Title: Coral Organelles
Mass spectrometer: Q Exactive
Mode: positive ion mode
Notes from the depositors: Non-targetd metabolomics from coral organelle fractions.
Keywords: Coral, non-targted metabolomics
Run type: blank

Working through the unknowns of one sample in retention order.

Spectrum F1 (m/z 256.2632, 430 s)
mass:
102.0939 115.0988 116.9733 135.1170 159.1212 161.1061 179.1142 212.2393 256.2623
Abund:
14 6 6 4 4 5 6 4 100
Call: Best ion formula, uncertain: C16H34NO+. This scan alone may not settle the call.

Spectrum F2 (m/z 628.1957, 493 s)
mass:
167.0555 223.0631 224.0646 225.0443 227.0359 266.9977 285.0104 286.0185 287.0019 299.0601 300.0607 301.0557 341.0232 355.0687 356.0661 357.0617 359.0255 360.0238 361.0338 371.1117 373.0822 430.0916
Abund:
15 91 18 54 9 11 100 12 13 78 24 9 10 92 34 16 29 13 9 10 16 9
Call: Likely siloxane background ion.

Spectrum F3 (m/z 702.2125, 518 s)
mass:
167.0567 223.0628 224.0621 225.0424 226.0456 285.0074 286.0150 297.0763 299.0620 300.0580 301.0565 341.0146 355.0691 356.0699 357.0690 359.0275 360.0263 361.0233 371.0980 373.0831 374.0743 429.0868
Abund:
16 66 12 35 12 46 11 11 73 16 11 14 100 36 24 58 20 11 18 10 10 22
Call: Likely siloxane background ion.

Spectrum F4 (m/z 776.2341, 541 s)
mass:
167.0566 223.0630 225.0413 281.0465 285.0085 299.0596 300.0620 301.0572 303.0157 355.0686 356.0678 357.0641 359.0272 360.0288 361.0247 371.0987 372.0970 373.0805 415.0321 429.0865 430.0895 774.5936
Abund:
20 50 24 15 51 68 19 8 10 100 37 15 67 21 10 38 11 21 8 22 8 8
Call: Likely siloxane background ion.

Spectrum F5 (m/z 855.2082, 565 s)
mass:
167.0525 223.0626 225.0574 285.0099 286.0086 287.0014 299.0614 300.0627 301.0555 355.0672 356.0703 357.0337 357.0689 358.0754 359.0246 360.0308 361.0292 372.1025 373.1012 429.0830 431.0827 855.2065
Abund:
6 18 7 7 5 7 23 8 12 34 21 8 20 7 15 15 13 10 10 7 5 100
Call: Likely siloxane background ion.

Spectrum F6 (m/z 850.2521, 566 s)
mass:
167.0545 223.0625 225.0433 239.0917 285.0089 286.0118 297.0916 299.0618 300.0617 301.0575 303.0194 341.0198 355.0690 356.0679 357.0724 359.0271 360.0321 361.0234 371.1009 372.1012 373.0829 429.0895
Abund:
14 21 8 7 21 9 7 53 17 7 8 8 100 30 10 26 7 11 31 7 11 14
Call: Likely siloxane background ion.

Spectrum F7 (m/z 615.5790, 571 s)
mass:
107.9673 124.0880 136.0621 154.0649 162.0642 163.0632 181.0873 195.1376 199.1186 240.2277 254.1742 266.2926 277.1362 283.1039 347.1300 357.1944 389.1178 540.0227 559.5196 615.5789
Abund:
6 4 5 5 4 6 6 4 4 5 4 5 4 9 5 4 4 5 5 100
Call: Best ion formula, uncertain: C38H76N2NaO2+. This ion alone may not settle the call.

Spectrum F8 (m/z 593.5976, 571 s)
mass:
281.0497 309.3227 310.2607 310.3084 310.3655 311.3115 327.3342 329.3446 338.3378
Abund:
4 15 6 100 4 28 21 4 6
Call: Best ion formula, uncertain: C38H77N2O2+. This scan alone may not settle the call.

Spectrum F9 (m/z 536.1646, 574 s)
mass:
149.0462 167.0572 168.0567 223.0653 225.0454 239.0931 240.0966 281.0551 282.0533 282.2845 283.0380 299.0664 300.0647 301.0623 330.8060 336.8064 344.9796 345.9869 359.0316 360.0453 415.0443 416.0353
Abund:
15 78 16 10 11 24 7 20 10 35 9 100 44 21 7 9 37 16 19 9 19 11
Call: Likely siloxane background ion.

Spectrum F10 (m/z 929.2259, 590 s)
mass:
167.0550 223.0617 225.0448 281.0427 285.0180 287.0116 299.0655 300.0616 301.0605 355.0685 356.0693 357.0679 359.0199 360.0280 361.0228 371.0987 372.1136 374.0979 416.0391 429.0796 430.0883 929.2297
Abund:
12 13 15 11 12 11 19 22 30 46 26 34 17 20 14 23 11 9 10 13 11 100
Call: Likely siloxane background ion. This scan alone may not settle the call.

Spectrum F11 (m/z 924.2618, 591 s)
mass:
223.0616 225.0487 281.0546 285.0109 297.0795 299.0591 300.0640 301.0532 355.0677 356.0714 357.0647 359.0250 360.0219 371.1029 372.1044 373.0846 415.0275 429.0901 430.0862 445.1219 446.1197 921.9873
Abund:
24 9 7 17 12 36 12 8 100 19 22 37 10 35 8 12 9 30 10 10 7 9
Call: Likely siloxane background ion.

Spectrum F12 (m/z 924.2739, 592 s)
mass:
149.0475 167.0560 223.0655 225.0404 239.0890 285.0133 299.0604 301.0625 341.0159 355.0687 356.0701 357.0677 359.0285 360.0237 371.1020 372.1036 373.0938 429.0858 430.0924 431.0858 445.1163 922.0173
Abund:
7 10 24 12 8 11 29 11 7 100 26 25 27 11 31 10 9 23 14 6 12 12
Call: Likely siloxane background ion.

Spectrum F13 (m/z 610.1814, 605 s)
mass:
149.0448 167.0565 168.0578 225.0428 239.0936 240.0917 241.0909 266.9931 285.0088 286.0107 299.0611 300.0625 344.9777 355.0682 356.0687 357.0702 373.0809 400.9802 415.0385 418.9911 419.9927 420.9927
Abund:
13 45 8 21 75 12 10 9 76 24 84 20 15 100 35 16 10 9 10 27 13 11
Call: Likely siloxane background ion.

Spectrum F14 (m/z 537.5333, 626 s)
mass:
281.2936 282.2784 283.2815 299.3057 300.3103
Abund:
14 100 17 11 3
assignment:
- [C18H36NO+] - [C18H39N2O+] -
Call: [M+H]+ of C34H68N2O2; a weak lead is N-[2-(hexadecanoylamino)ethyl]hexadecanamide, CCCCCCCCCCCCCCCC(=O)NCCNC(=O)CCCCCCCCCCCCCCC or something close to it. Class: Fatty Acyls.
Possible structures for C34H68N2O2 [M+H]+ (probability): N-[2-(hexadecanoylamino)ethyl]hexadecanamide, CCCCCCCCCCCCCCCC(=O)NCCNC(=O)CCCCCCCCCCCCCCC, p=0.68; something else, p=0.32

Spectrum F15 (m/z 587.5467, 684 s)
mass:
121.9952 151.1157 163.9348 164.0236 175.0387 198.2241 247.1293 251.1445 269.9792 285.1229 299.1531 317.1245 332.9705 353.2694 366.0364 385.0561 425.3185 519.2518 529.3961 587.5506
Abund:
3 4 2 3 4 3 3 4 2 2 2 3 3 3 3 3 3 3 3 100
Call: Best ion formula, uncertain: C36H72N2NaO2+. This ion alone may not settle the call.

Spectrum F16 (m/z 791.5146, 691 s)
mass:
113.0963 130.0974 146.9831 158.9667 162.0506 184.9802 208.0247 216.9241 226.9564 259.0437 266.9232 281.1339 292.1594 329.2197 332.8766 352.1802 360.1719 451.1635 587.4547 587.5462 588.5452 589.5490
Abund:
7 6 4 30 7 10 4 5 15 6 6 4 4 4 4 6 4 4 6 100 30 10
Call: Formula: undetermined. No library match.

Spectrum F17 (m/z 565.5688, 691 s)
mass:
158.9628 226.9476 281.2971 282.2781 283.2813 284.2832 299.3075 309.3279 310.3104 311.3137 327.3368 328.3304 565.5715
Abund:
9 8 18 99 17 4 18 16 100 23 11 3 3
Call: Composition C36H73N2O2+; not identified further. This scan alone may not settle the call.

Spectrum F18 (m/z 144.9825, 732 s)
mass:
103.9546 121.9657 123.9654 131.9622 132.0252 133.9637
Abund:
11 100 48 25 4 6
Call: Likely inorganic or metal-containing ion.

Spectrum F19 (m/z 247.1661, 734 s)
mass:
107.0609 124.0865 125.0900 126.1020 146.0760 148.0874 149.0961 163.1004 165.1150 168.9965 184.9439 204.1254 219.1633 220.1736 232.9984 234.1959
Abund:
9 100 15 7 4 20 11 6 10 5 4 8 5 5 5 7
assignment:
[C6H7N2+] [C6H10N3+] - [C6H12N3+] - [C8H10N3+] - - - - - [C10H14N5+] - - - -
Call: Best ion formula, uncertain: C12H19N6+. This scan alone may not settle the call.

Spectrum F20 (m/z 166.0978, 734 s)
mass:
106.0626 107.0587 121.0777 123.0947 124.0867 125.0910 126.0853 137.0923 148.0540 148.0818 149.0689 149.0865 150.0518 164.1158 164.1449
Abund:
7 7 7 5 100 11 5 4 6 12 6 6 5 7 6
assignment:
- - - - [C6H10N3+] - - - - - - - - - -
Call: Likely formula C8H11N3O ([M+H]+, ion C8H12N3O+). Class: Organonitrogen compounds. This scan alone may not settle the call.

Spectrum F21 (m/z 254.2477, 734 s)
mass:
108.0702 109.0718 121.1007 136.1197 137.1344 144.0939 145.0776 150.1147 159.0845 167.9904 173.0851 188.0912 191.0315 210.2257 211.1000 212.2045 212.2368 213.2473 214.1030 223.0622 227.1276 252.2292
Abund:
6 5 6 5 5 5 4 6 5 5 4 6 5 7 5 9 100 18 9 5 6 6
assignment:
- - [C9H13+] - - - - - - - - - - - - - [C14H30N+] - - - - -
Call: Likely formula C16H31NO ([M+H]+, ion C16H32NO+).

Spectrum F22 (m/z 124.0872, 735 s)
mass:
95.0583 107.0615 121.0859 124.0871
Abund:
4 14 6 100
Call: Likely formula C6H9N3 ([M+H]+, ion C6H10N3+).
